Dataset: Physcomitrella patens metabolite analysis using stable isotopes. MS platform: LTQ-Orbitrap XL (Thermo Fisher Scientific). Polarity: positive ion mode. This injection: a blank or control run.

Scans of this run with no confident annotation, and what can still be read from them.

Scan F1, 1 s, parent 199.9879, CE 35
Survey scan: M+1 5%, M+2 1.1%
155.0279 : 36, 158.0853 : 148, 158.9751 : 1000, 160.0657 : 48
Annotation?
Likely inorganic or metal-containing ion. This scan alone may not settle the call. (p = 0.78)

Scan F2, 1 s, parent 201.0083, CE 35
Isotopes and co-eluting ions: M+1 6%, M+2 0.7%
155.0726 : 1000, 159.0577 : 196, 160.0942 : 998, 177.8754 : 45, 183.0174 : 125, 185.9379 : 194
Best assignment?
Likely inorganic or metal-containing ion. This scan alone may not settle the call. (p = 0.78)

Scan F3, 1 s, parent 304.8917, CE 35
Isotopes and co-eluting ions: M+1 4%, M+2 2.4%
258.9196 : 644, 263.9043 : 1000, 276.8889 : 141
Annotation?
Likely inorganic or metal-containing ion. (p = 0.65)

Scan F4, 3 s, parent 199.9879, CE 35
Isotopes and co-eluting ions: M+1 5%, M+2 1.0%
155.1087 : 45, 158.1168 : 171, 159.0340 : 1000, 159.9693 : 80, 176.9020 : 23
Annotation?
Likely inorganic or metal-containing ion. This scan alone may not settle the call. (p = 0.78)

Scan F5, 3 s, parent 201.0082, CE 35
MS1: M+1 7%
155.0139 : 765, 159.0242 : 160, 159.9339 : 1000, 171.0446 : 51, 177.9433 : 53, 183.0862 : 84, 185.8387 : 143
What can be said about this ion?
Likely inorganic or metal-containing ion. This scan alone may not settle the call. (p = 0.78)

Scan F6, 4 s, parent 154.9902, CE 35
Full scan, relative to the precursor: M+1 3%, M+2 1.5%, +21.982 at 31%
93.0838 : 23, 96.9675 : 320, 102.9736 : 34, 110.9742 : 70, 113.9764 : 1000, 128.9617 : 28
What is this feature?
Likely inorganic or metal-containing ion. (p = 0.65)

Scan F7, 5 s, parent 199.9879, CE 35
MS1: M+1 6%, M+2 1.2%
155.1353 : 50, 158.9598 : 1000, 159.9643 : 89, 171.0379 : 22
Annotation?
Likely inorganic or metal-containing ion. This scan alone may not settle the call. (p = 0.78)

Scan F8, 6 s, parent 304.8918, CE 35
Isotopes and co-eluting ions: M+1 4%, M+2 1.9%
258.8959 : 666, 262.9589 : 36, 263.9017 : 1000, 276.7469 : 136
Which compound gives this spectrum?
Likely inorganic or metal-containing ion. (p = 0.65)

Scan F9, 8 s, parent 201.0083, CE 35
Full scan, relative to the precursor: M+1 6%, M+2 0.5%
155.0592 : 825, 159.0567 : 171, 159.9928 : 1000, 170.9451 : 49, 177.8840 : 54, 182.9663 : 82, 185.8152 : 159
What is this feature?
Likely inorganic or metal-containing ion. This scan alone may not settle the call. (p = 0.78)

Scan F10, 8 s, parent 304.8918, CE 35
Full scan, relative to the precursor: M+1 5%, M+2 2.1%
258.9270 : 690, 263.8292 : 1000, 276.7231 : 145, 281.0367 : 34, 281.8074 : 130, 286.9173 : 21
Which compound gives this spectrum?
Likely inorganic or metal-containing ion. (p = 0.80)

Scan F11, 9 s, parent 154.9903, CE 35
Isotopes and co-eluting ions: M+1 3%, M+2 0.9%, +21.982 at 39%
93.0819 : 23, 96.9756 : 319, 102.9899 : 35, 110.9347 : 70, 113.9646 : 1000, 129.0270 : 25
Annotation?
Likely inorganic or metal-containing ion. (p = 0.65)

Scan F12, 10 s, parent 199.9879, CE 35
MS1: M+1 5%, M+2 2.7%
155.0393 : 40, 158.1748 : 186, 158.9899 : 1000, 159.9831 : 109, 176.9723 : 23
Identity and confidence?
Likely inorganic or metal-containing ion. This scan alone may not settle the call. (p = 0.78)

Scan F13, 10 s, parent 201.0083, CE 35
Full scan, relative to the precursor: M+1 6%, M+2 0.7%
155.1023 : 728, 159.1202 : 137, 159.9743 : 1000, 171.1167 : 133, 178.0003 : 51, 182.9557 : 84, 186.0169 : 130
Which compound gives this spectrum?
Likely inorganic or metal-containing ion. This scan alone may not settle the call. (p = 0.78)

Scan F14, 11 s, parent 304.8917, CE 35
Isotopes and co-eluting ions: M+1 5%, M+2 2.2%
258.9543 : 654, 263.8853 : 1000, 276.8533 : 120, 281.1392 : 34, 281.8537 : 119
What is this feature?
Likely inorganic or metal-containing ion. (p = 0.65)

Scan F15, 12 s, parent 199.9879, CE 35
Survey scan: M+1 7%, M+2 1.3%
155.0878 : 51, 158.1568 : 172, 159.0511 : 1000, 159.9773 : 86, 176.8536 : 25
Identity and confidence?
Likely inorganic or metal-containing ion. This scan alone may not settle the call. (p = 0.78)

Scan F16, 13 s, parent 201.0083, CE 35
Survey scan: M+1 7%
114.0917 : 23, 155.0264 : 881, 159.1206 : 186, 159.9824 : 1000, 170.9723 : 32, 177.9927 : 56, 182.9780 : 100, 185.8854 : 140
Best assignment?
Likely inorganic or metal-containing ion. This scan alone may not settle the call. (p = 0.78)

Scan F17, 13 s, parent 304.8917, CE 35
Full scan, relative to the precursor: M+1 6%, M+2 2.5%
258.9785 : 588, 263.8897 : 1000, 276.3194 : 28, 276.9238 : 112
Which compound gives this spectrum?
Likely inorganic or metal-containing ion. (p = 0.65)

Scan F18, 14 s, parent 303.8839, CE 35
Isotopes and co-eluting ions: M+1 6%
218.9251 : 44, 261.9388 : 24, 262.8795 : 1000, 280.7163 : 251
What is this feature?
Likely inorganic or metal-containing ion. (p = 0.65)

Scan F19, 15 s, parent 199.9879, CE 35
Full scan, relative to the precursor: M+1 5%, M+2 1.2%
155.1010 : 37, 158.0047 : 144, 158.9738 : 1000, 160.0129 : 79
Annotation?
Likely inorganic or metal-containing ion. This scan alone may not settle the call. (p = 0.78)

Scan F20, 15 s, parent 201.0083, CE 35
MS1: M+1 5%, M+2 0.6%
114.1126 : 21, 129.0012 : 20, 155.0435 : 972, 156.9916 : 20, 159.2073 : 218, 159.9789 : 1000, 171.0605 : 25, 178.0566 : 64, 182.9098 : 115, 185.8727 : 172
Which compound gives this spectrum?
Likely inorganic or metal-containing ion. This scan alone may not settle the call. (p = 0.78)

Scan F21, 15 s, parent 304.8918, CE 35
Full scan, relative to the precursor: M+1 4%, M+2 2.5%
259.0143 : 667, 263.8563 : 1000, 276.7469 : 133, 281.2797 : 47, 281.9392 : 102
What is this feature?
Likely inorganic or metal-containing ion. This scan alone may not settle the call. (p = 0.78)

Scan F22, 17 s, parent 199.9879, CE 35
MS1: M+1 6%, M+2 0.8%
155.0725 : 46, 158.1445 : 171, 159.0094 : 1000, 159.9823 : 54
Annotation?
Likely inorganic or metal-containing ion. This scan alone may not settle the call. (p = 0.78)

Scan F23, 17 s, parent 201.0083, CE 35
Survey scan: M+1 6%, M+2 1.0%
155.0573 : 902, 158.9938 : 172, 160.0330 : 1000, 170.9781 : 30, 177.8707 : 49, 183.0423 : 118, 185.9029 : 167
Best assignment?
Likely inorganic or metal-containing ion. This scan alone may not settle the call. (p = 0.78)

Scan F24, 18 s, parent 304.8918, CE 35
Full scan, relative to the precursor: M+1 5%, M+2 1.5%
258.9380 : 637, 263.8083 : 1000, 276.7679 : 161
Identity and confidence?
Likely inorganic or metal-containing ion. This scan alone may not settle the call. (p = 0.78)

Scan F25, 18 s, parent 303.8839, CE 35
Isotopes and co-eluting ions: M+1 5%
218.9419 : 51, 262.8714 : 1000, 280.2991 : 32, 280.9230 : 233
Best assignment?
Likely inorganic or metal-containing ion. (p = 0.65)

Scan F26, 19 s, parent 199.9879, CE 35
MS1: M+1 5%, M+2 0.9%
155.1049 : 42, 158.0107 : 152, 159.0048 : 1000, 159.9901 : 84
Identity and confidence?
Likely inorganic or metal-containing ion. This scan alone may not settle the call. (p = 0.78)

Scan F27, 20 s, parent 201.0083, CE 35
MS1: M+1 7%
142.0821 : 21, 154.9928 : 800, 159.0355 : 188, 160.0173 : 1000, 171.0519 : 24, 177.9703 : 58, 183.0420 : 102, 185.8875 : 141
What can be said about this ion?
Likely inorganic or metal-containing ion. This scan alone may not settle the call. (p = 0.78)

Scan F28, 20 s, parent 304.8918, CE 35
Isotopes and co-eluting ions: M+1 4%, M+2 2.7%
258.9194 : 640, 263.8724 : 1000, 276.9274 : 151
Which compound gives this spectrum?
Likely inorganic or metal-containing ion. (p = 0.65)

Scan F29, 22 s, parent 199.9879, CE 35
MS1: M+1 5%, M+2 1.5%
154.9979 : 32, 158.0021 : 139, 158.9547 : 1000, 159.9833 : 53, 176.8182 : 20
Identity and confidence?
Likely inorganic or metal-containing ion. (p = 0.65)

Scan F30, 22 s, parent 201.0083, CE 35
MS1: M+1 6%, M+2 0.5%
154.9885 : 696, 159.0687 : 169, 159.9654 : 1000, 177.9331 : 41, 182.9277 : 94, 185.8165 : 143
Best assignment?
Likely inorganic or metal-containing ion. This scan alone may not settle the call. (p = 0.78)

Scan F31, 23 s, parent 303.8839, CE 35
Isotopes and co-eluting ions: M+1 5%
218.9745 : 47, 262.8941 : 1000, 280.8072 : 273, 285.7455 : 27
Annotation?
Likely inorganic or metal-containing ion. (p = 0.65)

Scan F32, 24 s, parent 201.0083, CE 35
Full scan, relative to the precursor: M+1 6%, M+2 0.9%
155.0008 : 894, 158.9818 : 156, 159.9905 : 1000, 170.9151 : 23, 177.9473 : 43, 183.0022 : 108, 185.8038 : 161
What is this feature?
Likely inorganic or metal-containing ion. This scan alone may not settle the call. (p = 0.78)

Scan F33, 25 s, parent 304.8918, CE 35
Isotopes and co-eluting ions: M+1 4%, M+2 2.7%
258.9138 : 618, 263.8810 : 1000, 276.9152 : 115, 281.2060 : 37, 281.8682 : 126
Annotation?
Likely inorganic or metal-containing ion. (p = 0.65)

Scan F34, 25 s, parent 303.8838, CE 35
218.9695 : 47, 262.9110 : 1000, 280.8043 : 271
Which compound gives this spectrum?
Likely inorganic or metal-containing ion. (p = 0.65)
